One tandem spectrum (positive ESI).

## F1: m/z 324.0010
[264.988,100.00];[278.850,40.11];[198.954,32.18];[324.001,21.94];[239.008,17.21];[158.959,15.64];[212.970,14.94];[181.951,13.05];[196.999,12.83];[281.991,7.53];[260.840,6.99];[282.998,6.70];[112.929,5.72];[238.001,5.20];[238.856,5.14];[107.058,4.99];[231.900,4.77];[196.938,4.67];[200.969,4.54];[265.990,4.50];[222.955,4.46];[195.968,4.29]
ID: Reads as iron adduct ion (FeC8H14NO9+). Estimated probability 0.56. RT 11.8 min.

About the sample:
Organism: Homo sapiens
Mass spectrometer: Q Exactive
Time: Visit2
Extract: methanol-water (4:1)
Sampling clock time: 17:20
Clinical group: sleep deprivation
Method: C18 positive mode Q Exactive
Material: blood plasma
Project: ONR Primary - Human-Plasma
